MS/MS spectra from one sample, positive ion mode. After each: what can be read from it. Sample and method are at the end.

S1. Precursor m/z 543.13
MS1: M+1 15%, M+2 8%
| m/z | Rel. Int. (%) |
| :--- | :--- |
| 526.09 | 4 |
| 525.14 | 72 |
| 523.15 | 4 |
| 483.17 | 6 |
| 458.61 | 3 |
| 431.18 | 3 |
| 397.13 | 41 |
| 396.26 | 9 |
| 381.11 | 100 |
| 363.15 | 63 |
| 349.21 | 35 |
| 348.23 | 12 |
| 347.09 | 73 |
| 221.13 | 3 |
Best ion formula, uncertain: C21H28NaO15+. The call may need more than this one scan. Observed at 6.0 min. CE 35.

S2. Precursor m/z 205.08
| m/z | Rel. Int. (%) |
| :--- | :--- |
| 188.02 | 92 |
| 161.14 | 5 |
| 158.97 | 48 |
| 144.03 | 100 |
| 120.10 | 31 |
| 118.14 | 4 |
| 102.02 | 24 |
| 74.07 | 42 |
Best ion formula, uncertain: C7H13N2O5+. The call may need more than this one scan. Observed at 7.5 min. CE 35.

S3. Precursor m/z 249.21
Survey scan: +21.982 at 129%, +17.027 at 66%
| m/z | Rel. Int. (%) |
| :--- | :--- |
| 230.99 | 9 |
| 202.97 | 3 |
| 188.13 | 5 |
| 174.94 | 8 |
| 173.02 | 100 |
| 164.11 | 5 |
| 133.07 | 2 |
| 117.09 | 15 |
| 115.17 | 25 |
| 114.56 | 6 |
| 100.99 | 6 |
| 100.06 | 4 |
Best ion formula, uncertain: C13H29O4+. The call may need more than this one scan. Observed at 9.3 min. CE 35.

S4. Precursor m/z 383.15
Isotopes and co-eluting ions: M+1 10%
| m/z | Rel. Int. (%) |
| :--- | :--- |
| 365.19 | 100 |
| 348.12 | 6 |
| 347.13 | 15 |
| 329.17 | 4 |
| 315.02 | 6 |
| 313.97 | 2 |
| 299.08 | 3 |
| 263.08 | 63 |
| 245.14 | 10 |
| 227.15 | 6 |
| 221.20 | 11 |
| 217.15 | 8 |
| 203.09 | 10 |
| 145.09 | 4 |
Best ion formula, uncertain: C17H23N2O8+. The call may need more than this one scan. Observed at 13.8 min. CE 35.

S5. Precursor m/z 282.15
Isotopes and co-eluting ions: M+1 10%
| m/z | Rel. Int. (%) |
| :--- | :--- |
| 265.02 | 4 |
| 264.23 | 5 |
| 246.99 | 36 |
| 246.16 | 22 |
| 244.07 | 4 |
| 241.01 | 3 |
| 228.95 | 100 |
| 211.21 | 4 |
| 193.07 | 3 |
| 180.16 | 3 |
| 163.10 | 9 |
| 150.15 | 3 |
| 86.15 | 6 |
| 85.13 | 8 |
Best ion formula, uncertain: C11H24NO7+. The call may need more than this one scan. Observed at 13.9 min. CE 35.

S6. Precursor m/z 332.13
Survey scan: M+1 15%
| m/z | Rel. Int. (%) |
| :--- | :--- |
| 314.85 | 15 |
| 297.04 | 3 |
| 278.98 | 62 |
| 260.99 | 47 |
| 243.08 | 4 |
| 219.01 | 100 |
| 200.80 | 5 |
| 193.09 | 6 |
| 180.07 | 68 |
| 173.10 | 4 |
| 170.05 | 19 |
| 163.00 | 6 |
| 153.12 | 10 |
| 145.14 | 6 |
Best ion formula, uncertain: C14H22NO8+. The call may need more than this one scan. Observed at 18.6 min. CE 35.

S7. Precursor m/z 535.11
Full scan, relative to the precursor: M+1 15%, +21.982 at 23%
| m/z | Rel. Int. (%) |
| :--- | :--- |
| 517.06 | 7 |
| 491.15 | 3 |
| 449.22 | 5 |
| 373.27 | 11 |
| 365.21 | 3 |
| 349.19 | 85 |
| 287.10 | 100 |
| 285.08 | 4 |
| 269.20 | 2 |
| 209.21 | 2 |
Best ion formula, uncertain: C24H23O14+. The call may need more than this one scan. Observed at 35.7 min. CE 35.

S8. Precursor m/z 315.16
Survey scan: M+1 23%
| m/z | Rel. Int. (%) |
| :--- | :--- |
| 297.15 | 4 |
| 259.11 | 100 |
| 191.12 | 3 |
Best ion formula, uncertain: C19H23O4+. The call may need more than this one scan. Observed at 40.0 min. CE 35.

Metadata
Listed for the study as a whole: Glycyrrhiza glabra, Glycyrrhiza pallidiflora, Glycyrrhiza uralensis
Mass spectrometer: LTQ-FT (Thermo Fisher Scientific)
Sample metadata: organism: Glycyrrhiza uralensis; tissue: leaf; isolate: KDRI2022_SE34_GU0001
Dataset: Comparison of leaf metabolits among Glycyrrhiza species
Accession: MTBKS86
